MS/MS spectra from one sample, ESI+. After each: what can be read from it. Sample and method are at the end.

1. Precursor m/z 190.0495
above 25% of base peak: 162.0549 [C9H8NO2+ (loss of CO)], 190.0497 [precursor]
below 25%: 163.0585
What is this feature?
Likely Kynurenic acid, O=C(O)c1cc(=O)c2ccccc2[nH]1 (C10H7NO3, [M+H]+). Class: Quinolines and derivatives. RT = 157 s.
Chance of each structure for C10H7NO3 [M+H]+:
Kynurenic acid, O=C(O)c1cc(=O)c2ccccc2[nH]1, p=79%
8-hydroxy-2-quinolinecarboxylic acid, O=C(O)c1ccc2cccc(O)c2n1, p=5%
none of these, p=16%

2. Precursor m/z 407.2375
above 25% of base peak: 86.0966 [C5H12N+], 120.0808 [C8H10N+], 128.1070 [C7H14NO+], 287.1963 [C14H27N2O4+ (loss of C4H8O4)]
below 25%: 70.0655 [C4H8N+], 72.0811 [C4H10N+], 84.0809 [C5H10N+], 116.0706 [C5H10NO2+], 249.1228, 323.1951 [C17H27N2O4+ (loss of CH8O4)]
Which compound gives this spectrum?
Tentative composition C18H35N2O8+. A better scan would help confirm this. RT = 156 s

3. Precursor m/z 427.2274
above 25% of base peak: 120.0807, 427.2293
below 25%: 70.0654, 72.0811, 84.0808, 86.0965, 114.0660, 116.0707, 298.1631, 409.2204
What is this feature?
Low-mass fragments fit 120.0807 C8H10N+, 116.0707 C5H10NO2+, 86.0965 C5H12N+, 84.0808 C5H10N+, 72.0811 C4H10N+, 70.0654 C4H8N+. Possible markers: 120.0807 (phenylalanine immonium), 86.0965 (leucine or isoleucine immonium), 84.0808 (lysine or pipecolate immonium). RT = 157 s

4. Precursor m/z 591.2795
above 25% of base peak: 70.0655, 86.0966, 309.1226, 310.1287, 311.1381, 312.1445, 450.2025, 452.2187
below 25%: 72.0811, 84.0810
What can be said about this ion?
Low-mass fragments fit 86.0966 C5H12N+, 84.0810 C5H10N+, 72.0811 C4H10N+, 70.0655 C4H8N+. Possible markers: 86.0966 (leucine or isoleucine immonium), 84.0810 (lysine or pipecolate immonium), 70.0655 (proline immonium). RT = 156 s

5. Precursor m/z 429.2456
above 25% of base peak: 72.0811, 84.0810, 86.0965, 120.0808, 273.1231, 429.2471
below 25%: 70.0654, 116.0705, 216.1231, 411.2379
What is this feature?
Low-mass fragments fit 120.0808 C8H10N+, 116.0705 C5H10NO2+, 86.0965 C5H12N+, 84.0810 C5H10N+, 72.0811 C4H10N+, 70.0654 C4H8N+. Possible markers: 120.0808 (phenylalanine immonium), 86.0965 (leucine or isoleucine immonium), 84.0810 (lysine or pipecolate immonium). RT = 156 s

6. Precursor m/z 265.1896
above 25% of base peak: 101.0597 [C5H9O2+ (loss of C10H16N2)], 265.1908 [precursor]
below 25%: 55.0548 [C4H7+], 72.0810 [C4H10N+ (loss of C11H15NO2)], 83.0492 [C5H7O+ (loss of C10H18N2O)], 84.0809 [C5H10N+ (loss of C10H15NO2)], 109.0761 [C6H9N2+ (loss of C9H16O2)], 165.1385 [C10H17N2+ (loss of C5H8O2)], 166.1228 [C10H16NO+ (loss of C5H9NO)], 206.0842
Annotation?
Tentative composition C15H25N2O2+. RT = 156 s

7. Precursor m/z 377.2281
above 25% of base peak: 70.0654 [C4H8N+], 72.0811 [C4H10N+], 86.0965 [C5H12N+], 120.0807 [C8H10N+], 164.1071 [C10H14NO+], 200.1278 [C10H18NO3+ (loss of C7H15NO4)], 219.1496, 323.1962 [C17H27N2O4+ (loss of 3 H2O)]
below 25%: 166.1226 [C10H16NO+], 185.1650 [C10H21N2O+ (loss of C7H12O6)]
Annotation?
C17H33N2O7+; most likely C17H32N2O7 as [M+H]+. No structure assigned. A better scan would help confirm this. RT = 155 s

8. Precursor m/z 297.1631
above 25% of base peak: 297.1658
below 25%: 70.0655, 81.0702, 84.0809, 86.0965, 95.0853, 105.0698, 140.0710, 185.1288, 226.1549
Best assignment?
Low-mass fragments fit 140.0710 C7H10NO2+, 105.0698 C8H9+, 95.0853 C7H11+, 86.0965 C5H12N+, 84.0809 C5H10N+, 81.0702 C6H9+, 70.0655 C4H8N+. Possible markers: 86.0965 (leucine or isoleucine immonium), 84.0809 (lysine or pipecolate immonium), 70.0655 (proline immonium). Formula candidates: C15H25N2O2S+ (82% of fragment height). RT = 157 s

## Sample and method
Sample origin: Mus musculus
Acquired on: Q Exactive
Study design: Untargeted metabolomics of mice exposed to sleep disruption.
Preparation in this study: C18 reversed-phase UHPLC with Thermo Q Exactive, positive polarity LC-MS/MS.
Treatment: sleep disruption (group not specified)
Method: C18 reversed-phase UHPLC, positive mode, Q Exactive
Strain: C57BL/6N
Data set: ONR MouseStudy
MassIVE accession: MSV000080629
